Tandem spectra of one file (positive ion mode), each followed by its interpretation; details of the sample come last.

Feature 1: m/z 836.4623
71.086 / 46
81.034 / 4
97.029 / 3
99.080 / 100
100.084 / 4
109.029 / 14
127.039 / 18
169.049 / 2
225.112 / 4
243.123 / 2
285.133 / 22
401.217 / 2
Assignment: By mass alone: 127.039 C6H7O3+, 109.029 C6H5O2+, 99.080 C6H11O+, 71.086 C5H11+. No formula scored well. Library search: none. RT = 8.3 min

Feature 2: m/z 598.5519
67.054 / 5 = C5H7+
69.070 / 2
72.081 / 3
81.070 / 7 = C6H9+
93.070 / 2
95.086 / 6 = C7H11+
98.060 / 3
109.101 / 3
137.060 / 3
182.154 / 6 = C11H20NO+
200.165 / 92 = C11H22NO2+
201.168 / 6
293.211 / 4 = C18H29O3+
306.279 / 3
382.368 / 7 = C24H48NO2+
598.553 / 100 = precursor
Assignment: Ion formula probably C35H72N3O4+. RT = 8.4 min

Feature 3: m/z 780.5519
81.070 / 2
86.096 / 18 = C5H12N+
95.086 / 2
125.000 / 4 = C2H6O4P+
146.982 / 21
184.073 / 100 = C5H15NO4P+
185.077 / 3
309.279 / 3
575.503 / 2
597.485 / 6 = C32H70O7P+
721.477 / 4
780.551 / 6 = precursor
Assignment: Probably PC 36:5, C44H78NO8P, as [M+H]+. RT = 8.4 min

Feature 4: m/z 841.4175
71.086 / 40 = C5H11+
72.089 / 1
81.034 / 6 = C5H5O+
97.028 / 7 = C5H5O2+
99.044 / 1
99.081 / 49 = C6H11O+
100.084 / 2
109.028 / 9 = C6H5O2+
127.039 / 13 = C6H7O3+
149.021 / 1
181.084 / 1
184.073 / 2
225.112 / 2
265.105 / 1
285.133 / 2
307.114 / 1
325.125 / 2
335.183 / 1
423.199 / 2 = C20H32NaO8+
441.210 / 3 = C20H34NaO9+
567.241 / 2 = C26H40NaO12+
665.314 / 2 = C32H50NaO13+
721.373 / 1
725.335 / 7 = C34H54NaO15+
726.335 / 2
781.397 / 11 = C38H62NaO15+ (C2H4O2 lost)
782.402 / 3
841.417 / 100 = precursor
Assignment: Ion formula probably C40H66NaO17+. RT = 8.3 min

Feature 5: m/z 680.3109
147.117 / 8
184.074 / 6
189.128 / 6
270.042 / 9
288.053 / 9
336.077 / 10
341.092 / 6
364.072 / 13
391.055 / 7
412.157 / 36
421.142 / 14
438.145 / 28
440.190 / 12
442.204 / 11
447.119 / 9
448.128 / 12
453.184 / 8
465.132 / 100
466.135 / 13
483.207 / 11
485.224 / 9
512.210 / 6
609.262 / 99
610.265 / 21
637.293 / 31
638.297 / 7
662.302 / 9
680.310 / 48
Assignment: By mass alone: 147.117 C11H15+. No formula scored well. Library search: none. RT = 8.2 min

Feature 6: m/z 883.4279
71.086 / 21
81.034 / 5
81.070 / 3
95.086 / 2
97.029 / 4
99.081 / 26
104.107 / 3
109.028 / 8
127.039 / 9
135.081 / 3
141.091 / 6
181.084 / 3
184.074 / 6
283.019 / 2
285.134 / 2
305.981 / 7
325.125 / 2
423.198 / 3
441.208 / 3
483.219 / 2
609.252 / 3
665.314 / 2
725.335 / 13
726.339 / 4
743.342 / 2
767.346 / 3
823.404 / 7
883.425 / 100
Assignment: By mass alone: 141.091 C8H13O2+, 135.081 C9H11O+, 127.039 C6H7O3+, 109.028 C6H5O2+, 104.107 C5H14NO+, 99.081 C6H11O+, 97.029 C5H5O2+, 95.086 C7H11+, 81.070 C6H9+, 81.034 C5H5O+, 71.086 C5H11+. No formula scored well. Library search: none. RT = 8.3 min

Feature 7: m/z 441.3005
57.070 / 17 = C4H9+
69.070 / 77 = C5H9+
81.070 / 19 = C6H9+
83.086 / 27 = C6H11+
93.070 / 15 = C7H9+
95.086 / 23 = C7H11+
105.070 / 7 = C8H9+
107.086 / 20 = C8H11+
109.065 / 27 = C7H9O+
109.101 / 13 = C8H13+
121.101 / 13
123.117 / 10 = C9H15+
125.133 / 15 = C9H17+
135.117 / 11 = C10H15+
145.101 / 12 = C11H13+
147.117 / 11 = C11H15+
149.133 / 47 = C11H17+
163.148 / 10 = C12H19+
173.096 / 8 = C12H13O+
189.091 / 10 = C12H13O2+
191.107 / 21 = C12H15O2+
196.097 / 10
201.164 / 22 = C15H21+
219.211 / 11 = C16H27+
245.154 / 9 = C16H21O2+
315.232 / 100 = C21H31O2+
316.235 / 13
400.248 / 10
Assignment: Likely formula C28H40O4 ([M+H]+, ion C28H41O4+). RT = 8.4 min.
Ranked candidates for C28H40O4 [M+H]+: 0.17 Jiangxienone, CC(C)C(C)C=CC(C)C1CCC2C(=CC(=O)OC3(C)CCC=CC3=O)C(=O)CCC21C; 0.83 none of these

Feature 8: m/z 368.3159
62.060 / 12 = C2H8NO+
69.070 / 4
81.070 / 5 = C6H9+
83.086 / 3
86.060 / 33 = C4H8NO+
87.044 / 5 = C4H7O2+
95.086 / 4 = C7H11+
97.101 / 2
104.071 / 18 = C4H10NO2+
109.101 / 3
123.117 / 2
308.295 / 100 = C20H38NO+ (C2H4O2 lost)
309.299 / 14
311.294 / 2
326.305 / 8 = C20H40NO2+ (C2H2O lost)
351.267 / 2
368.313 / 3 = precursor
Assignment: [M+H]+ of C22H41NO3; a weak lead is 2-[[(Z)-octadec-9-enoyl]amino]ethyl acetate, CCCCCCCCC=CCCCCCCCC(=O)NCCOC(C)=O or something close to it. Likely class: Fatty Acyls. RT = 8.4 min.
Ranked candidates for C22H41NO3 [M+H]+: 0.61 2-[[(Z)-octadec-9-enoyl]amino]ethyl acetate, CCCCCCCCC=CCCCCCCCC(=O)NCCOC(C)=O; 0.39 none of these

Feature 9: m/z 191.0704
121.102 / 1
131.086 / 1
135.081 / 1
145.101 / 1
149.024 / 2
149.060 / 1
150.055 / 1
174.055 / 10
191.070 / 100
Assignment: Likely calcium adduct ion: CaC5H15N2O3+. RT = 8.3 min

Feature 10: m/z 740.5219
55.055 / 3
67.054 / 12 = C5H7+
69.070 / 6 = C5H9+
79.054 / 3
81.070 / 15 = C6H9+
83.086 / 4 = C6H11+
93.070 / 4 = C7H9+
95.086 / 13 = C7H11+
97.101 / 3
107.086 / 3
109.101 / 6 = C8H13+
119.086 / 2
121.101 / 3
123.117 / 4 = C9H15+
133.101 / 2
135.117 / 2
263.237 / 3
306.279 / 100 = C20H36NO+
307.282 / 13
337.274 / 27 = C21H37O3+
338.277 / 4
599.503 / 27 = C39H67O4+
600.507 / 9
Assignment: Likely formula C41H74NO8P ([M+H]+, ion C41H75NO8P+). Likely class: Glycerophospholipids. RT = 8.0 min.
Ranked candidates for C41H74NO8P [M+H]+: 0.30 LNAPE 18:2/N-18:2, CCCCCC=CCC=CCCCCCCCC(=O)NCCOP(=O)(O)OCC(O)COC(=O)CCCCCCCC=CCC=CCCCCC; 0.70 none of these

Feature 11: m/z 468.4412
57.070 / 3 = C4H9+
62.060 / 16 = C2H8NO+
81.070 / 3 = C6H9+
83.086 / 2
84.081 / 3 = C5H10N+
85.065 / 6 = C5H9O+
102.091 / 17 = C5H12NO+
123.117 / 4 = C9H15+
184.170 / 1
311.294 / 39 = C20H39O2+
312.298 / 5
328.321 / 10 = C20H42NO2+
329.324 / 1
368.352 / 63 = C23H46NO2+
369.355 / 10
468.441 / 100 = precursor
Assignment: [M+H]+ of C29H57NO3; probably CCCCCCCCCCCCCCCCCC(=O)OCCN1C(C)(C)CC(O)CC1(C)C or a near isomer. Likely class: Fatty Acyls. RT = 8.0 min.
Ranked candidates for C29H57NO3 [M+H]+: 0.71 CCCCCCCCCCCCCCCCCC(=O)OCCN1C(C)(C)CC(O)CC1(C)C; 0.29 none of these

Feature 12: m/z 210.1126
112.039 / 16 = C5H6NO2+ (C6H10O lost)
150.055 / 4 = C8H8NO2+ (C3H8O lost)
154.050 / 100 = C7H8NO3+ (C4H8 lost)
155.053 / 4
168.065 / 11 = C8H10NO3+ (C3H6 lost)
170.096 / 5
210.113 / 8 = precursor
Assignment: Likely formula C11H15NO3 ([M+H]+, ion C11H16NO3+). RT = 8.4 min

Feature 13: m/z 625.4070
57.070 / 1
67.054 / 1 = C5H7+
69.070 / 1 = C5H9+
71.086 / 1 = C5H11+
81.070 / 1 = C6H9+
83.086 / 1
89.060 / 3
93.070 / 1
95.086 / 1 = C7H11+
109.101 / 1 = C8H13+
133.086 / 2
137.060 / 1 = C8H9O2+
193.084 / 7 = C9H14NaO3+
283.263 / 18 = C18H35O2+
293.212 / 1 = C18H29O3+
315.193 / 19 = C18H28NaO3+
316.196 / 2
331.188 / 1 = C18H28NaO4+
333.203 / 10 = C18H30NaO4+
334.207 / 1
345.167 / 1
437.302 / 3 = C27H42NaO3+
455.313 / 11 = C27H44NaO4+
456.317 / 2
584.334 / 1
607.397 / 5 = C36H56NaO6+ (H2O lost)
608.401 / 1
625.407 / 100 = precursor
Assignment: Ion formula probably C36H58NaO7+. This ion alone may not settle the call. RT = 8.4 min

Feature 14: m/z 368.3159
62.060 / 10 = C2H8NO+
86.060 / 3
87.044 / 6 = C4H7O2+
98.060 / 2
104.071 / 8 = C4H10NO2+
308.295 / 100 = C20H38NO+ (C2H4O2 lost)
309.299 / 15
326.305 / 8 = C20H40NO2+ (C2H2O lost)
Assignment: [M+H]+ of C22H41NO3; a weak lead is 2-[[(Z)-octadec-9-enoyl]amino]ethyl acetate, CCCCCCCCC=CCCCCCCCC(=O)NCCOC(C)=O or something close to it. Likely class: Fatty Acyls. RT = 8.2 min.
Ranked candidates for C22H41NO3 [M+H]+: 0.62 2-[[(Z)-octadec-9-enoyl]amino]ethyl acetate, CCCCCCCCC=CCCCCCCCC(=O)NCCOC(C)=O; 0.38 none of these

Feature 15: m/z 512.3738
57.070 / 31 = C4H9+
67.054 / 11 = C5H7+
69.070 / 100 = C5H9+
81.070 / 21 = C6H9+
83.086 / 39 = C6H11+
95.086 / 23 = C7H11+
105.070 / 12 = C8H9+
107.086 / 12 = C8H11+
109.101 / 21 = C8H13+
119.086 / 18 = C9H11+
125.133 / 26 = C9H17+
131.086 / 19 = C10H11+
133.101 / 12 = C10H13+
135.081 / 15 = C9H11O+
137.060 / 17 = C8H9O2+
145.101 / 28 = C11H13+
147.117 / 9 = C11H15+
159.117 / 30 = C12H15+
173.133 / 10 = C13H17+
201.164 / 12 = C15H21+
228.088 / 12
253.196 / 15 = C19H25+
293.212 / 24 = C18H29O3+
315.194 / 20
316.190 / 15
368.353 / 11
379.336 / 49 = C28H43+
382.223 / 12
Assignment: Ion formula probably C32H50NO4+. Likely class: Steroids and steroid derivatives. RT = 8.2 min

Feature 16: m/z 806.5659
59.073 / 2
67.054 / 9 = C5H7+
69.070 / 6 = C5H9+
71.073 / 4
79.054 / 2
81.070 / 12 = C6H9+
83.086 / 5 = C6H11+
86.096 / 48 = C5H12N+
93.070 / 3
95.086 / 11 = C7H11+
97.101 / 4
107.086 / 3
109.101 / 5 = C8H13+
121.101 / 4
123.117 / 3
125.000 / 2
135.117 / 4
146.982 / 100 = C2H5NaO4P+
184.073 / 62
188.008 / 5 = C4H8NNaO4P+
222.090 / 3
601.519 / 10 = C39H69O4+
602.523 / 2
623.500 / 35
624.504 / 9
747.493 / 25 = C41H73NaO8P+ (C3H9N lost)
748.495 / 7
806.567 / 32 = precursor
Assignment: Likely formula C44H82NO8P ([M+Na]+, ion C44H82NNaO8P+). Likely class: Glycerophospholipids. RT = 8.4 min

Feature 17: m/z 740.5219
55.055 / 2
67.054 / 9 = C5H7+
69.070 / 5 = C5H9+
79.054 / 2
81.070 / 12 = C6H9+
83.086 / 4
93.070 / 4
95.086 / 11 = C7H11+
97.101 / 2
107.086 / 3
109.101 / 5 = C8H13+
121.101 / 3
123.117 / 4
133.101 / 2
306.279 / 100 = C20H36NO+
307.282 / 13
337.274 / 25 = C21H37O3+
338.277 / 4
599.503 / 19 = C39H67O4+
600.507 / 6
Assignment: Likely formula C41H74NO8P ([M+H]+, ion C41H75NO8P+). Likely class: Glycerophospholipids. RT = 8.2 min.
Ranked candidates for C41H74NO8P [M+H]+: 0.30 LNAPE 18:2/N-18:2, CCCCCC=CCC=CCCCCCCCC(=O)NCCOP(=O)(O)OCC(O)COC(=O)CCCCCCCC=CCC=CCCCCC; 0.70 none of these

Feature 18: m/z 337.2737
55.055 / 13 = C4H7+
57.034 / 12 = C3H5O+
57.070 / 4 = C4H9+
67.054 / 31 = C5H7+
69.070 / 28 = C5H9+
79.054 / 6 = C6H7+
81.070 / 40 = C6H9+
83.086 / 20 = C6H11+
91.054 / 4 = C7H7+
93.070 / 12 = C7H9+
95.086 / 36 = C7H11+
97.065 / 4 = C6H9O+
97.101 / 13 = C7H13+
105.070 / 5 = C8H9+
107.086 / 9 = C8H11+
109.101 / 20 = C8H13+
119.086 / 7 = C9H11+
121.101 / 8
123.117 / 10 = C9H15+
133.101 / 7 = C10H13+
135.117 / 6 = C10H15+
137.133 / 4 = C10H17+
147.117 / 5 = C11H15+
161.132 / 4 = C12H17+
189.006 / 7
231.955 / 7
263.238 / 4 = C18H31O+ (C3H6O2 lost)
337.274 / 100 = precursor
Assignment: A weak lead: MG 18:2, C21H38O4, [M+H-H2O]+. RT = 8.3 min

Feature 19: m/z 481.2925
355.224 / 28 = C21H32NaO3+
356.228 / 3
396.250 / 1
481.292 / 100 = precursor
Assignment: Likely formula C28H42O5 ([M+Na]+, ion C28H42NaO5+). Likely class: Prenol lipids. RT = 7.9 min.
Ranked candidates for C28H42O5 [M+Na]+: 0.30 Chaxine B, CC(C)C(C)C=CC(C)C1CCC2C(=CC(=O)OC3(C)CCC(O)CC3=O)C(=O)CCC21C; 0.05 CC(C)C(C)C=CC(C)C1CCC2C(=CC(=O)OC3CCC(C)(O)C(=O)C3)C(=O)CCC21C; 0.65 none of these

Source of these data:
Organism or sample type: Alternaria
Instrument: Q Exactive
Extract: ethyl acetate
Time: 3 weeks
Method: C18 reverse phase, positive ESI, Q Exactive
Material: fungal culture extract
Data set: Chemical and Genetic Fungal Diversity
